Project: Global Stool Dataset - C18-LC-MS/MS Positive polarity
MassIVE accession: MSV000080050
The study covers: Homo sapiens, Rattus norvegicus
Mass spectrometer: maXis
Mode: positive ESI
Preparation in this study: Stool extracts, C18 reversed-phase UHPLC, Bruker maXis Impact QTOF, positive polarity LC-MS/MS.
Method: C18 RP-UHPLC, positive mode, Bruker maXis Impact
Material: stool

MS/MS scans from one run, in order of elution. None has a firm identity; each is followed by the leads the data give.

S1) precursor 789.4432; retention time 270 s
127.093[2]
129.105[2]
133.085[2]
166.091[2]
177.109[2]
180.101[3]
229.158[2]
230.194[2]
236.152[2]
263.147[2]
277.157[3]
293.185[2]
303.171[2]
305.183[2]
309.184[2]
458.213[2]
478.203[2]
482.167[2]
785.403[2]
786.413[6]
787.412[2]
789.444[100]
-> Best ion formula, uncertain: C34H70NaO18+. This ion alone may not settle the call.

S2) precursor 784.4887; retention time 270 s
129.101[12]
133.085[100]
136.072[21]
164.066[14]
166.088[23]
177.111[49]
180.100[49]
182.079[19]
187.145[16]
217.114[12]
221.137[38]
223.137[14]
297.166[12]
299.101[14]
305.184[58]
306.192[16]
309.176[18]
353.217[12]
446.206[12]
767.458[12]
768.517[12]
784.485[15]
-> Best ion formula, uncertain: C34H74NO18+. Estimated probability 0.73.
Assigned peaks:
- 784.485 C34H74NO18+ (precursor)
- 767.458 C34H71O18+ (loss of NH3)
- 353.217 C16H33O8+
- 306.192 C14H28NO6+
- 297.166 C23H21+
- 221.137 C10H21O5+
- 182.079 C9H12NO3+
- 177.111 C8H17O4+
- 133.085 C6H13O3+

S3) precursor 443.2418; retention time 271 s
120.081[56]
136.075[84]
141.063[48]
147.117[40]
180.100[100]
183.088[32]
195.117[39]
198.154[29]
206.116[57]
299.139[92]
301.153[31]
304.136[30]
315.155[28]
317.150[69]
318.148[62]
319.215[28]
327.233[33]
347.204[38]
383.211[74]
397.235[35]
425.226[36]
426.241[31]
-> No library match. No confident formula. Losses from the precursor: CH2O2 to 397.235. Low-mass fragments fit 147.117 C11H15+, 120.081 C8H10N+. Commonly read as 120.081 (phenylalanine immonium), though other structures fit.

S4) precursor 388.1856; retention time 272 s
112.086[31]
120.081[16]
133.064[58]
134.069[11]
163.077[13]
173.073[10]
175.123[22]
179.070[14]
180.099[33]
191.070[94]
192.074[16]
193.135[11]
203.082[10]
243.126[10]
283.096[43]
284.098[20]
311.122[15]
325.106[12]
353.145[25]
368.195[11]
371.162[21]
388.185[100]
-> C20H26N3O5+; most likely C20H25N3O5 as [M+H]+. No structure assigned. A better scan would help confirm this. Estimated probability 0.79.
Assigned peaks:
- 388.185 C20H26N3O5+ (precursor)
- 371.162 C20H23N2O5+ (loss of NH3)
- 283.096 C17H15O4+
- 203.082 C11H11N2O2+
- 191.070 C11H11O3+
- 179.070 C10H11O3+
- 175.123 C11H15N2+
- 133.064 C9H9O+
- 120.081 C8H10N+
- 112.086 C5H10N3+

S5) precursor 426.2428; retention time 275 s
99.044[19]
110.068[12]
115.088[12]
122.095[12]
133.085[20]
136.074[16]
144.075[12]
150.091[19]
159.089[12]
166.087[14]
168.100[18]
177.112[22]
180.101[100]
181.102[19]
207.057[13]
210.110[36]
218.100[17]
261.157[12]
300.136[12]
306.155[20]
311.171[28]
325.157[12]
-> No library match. Ranked ion formulas (unconfirmed): C21H36N3O4S+ (score 0.11, explains 92%). Low-mass fragments fit 115.088 C5H11N2O+.

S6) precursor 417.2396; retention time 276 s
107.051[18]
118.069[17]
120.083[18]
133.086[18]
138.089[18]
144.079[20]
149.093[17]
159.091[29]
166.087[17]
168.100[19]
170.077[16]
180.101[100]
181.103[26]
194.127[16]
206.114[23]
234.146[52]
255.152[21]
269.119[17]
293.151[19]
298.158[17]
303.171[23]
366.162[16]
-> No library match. No confident formula.

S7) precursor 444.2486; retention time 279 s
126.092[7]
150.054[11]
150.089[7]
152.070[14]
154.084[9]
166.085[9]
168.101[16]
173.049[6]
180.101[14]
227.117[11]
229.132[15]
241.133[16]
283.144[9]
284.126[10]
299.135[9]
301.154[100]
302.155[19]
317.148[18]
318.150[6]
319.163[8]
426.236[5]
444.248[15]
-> C24H34N3O5+; most likely C24H33N3O5 as [M+H]+. No structure assigned. Likely class: Tetrapyrroles and derivatives. Estimated probability 0.88.
Assigned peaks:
- 444.248 C24H34N3O5+ (precursor)
- 426.236 C24H32N3O4+ (loss of H2O)
- 319.163 C17H23N2O4+
- 317.148 C17H21N2O4+
- 301.154 C17H21N2O3+
- 284.126 C17H18NO3+
- 283.144 C17H19N2O2+
- 241.133 C15H17N2O+
- 229.132 C14H17N2O+
- 227.117 C14H15N2O+
- 168.101 C9H14NO2+
- 166.085 C9H12NO2+
- 152.070 C8H10NO2+
- 150.054 C8H8NO2+
- 126.092 C7H12NO+

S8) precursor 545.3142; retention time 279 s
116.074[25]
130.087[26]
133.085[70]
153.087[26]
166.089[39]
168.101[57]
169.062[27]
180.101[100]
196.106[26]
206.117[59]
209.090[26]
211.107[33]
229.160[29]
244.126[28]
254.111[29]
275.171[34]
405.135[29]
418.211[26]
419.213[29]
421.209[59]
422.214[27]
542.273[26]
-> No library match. No confident formula. Low-mass fragments fit 130.087 C6H12NO2+.

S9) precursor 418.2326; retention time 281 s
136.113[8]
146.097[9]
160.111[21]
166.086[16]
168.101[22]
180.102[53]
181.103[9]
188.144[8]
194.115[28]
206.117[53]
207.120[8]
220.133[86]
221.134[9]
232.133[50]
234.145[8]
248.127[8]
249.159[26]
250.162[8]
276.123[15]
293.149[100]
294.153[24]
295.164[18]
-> Best ion formula, uncertain: C22H32N3O5+. Estimated probability 0.56.
Assigned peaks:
- 295.164 C15H23N2O4+
- 293.149 C15H21N2O4+
- 276.123 C15H18NO4+
- 249.159 C14H21N2O2+
- 248.127 C14H18NO3+
- 234.145 C9H20N3O4+
- 232.133 C14H18NO2+
- 220.133 C13H18NO2+
- 206.117 C12H16NO2+
- 188.144 C13H18N+
- 168.101 C9H14NO2+
- 166.086 C9H12NO2+
- 160.111 C11H14N+
- 146.097 C10H12N+
- 136.113 C9H14N+

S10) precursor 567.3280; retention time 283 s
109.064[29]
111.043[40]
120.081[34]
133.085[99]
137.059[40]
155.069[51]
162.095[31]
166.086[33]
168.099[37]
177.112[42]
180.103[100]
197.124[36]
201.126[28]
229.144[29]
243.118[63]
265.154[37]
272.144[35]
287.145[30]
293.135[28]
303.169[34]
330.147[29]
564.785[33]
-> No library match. No confident formula. Low-mass fragments fit 120.081 C8H10N+. Commonly read as 120.081 (phenylalanine immonium), though other structures fit.

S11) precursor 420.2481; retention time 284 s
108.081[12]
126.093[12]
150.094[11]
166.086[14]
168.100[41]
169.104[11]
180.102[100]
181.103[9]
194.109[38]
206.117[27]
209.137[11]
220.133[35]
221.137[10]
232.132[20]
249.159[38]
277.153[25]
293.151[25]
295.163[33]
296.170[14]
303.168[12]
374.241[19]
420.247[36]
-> Best ion formula, uncertain: C22H34N3O5+. A better scan would help confirm this. Estimated probability 0.72.
Assigned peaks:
- 420.247 C22H34N3O5+ (precursor)
- 374.241 C21H32N3O3+ (loss of CH2O2)
- 303.168 C17H23N2O3+
- 295.163 C15H23N2O4+
- 277.153 C15H21N2O3+
- 249.159 C14H21N2O2+
- 232.132 C14H18NO2+
- 220.133 C13H18NO2+
- 206.117 C12H16NO2+
- 168.100 C9H14NO2+
- 166.086 C9H12NO2+
- 108.081 C7H10N+

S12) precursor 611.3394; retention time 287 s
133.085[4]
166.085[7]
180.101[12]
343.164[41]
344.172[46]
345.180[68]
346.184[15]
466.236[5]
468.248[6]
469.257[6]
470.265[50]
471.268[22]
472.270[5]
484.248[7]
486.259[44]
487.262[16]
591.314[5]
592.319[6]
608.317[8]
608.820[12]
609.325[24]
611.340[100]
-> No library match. No confident formula.

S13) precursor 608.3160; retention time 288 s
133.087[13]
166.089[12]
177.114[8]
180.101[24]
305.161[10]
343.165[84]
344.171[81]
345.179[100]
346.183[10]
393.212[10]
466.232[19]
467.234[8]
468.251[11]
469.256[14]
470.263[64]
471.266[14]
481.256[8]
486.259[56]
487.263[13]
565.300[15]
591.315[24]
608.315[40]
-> Best ion formula, uncertain: C33H43N4O7+. The selected precursor is its M+1 isotope peak. Estimated probability 0.63.

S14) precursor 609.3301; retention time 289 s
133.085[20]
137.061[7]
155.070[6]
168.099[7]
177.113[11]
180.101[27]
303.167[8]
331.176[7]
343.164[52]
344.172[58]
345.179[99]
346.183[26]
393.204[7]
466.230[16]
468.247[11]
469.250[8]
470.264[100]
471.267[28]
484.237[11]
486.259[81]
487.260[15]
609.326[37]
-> Best ion formula, uncertain: C33H45N4O7+. Estimated probability 0.59.
Assigned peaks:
- 609.326 C33H45N4O7+ (precursor)
- 469.250 C30H33N2O3+
- 468.247 C26H34N3O5+
- 466.230 C26H32N3O5+
- 344.172 C16H26NO7+
- 155.070 C8H11O3+

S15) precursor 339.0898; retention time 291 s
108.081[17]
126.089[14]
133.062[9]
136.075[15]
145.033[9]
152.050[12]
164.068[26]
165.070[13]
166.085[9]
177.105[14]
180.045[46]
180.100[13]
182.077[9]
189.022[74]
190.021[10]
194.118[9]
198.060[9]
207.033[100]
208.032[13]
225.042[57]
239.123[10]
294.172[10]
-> Reads as siloxane background ion. A better scan would help confirm this. Estimated probability 0.93.
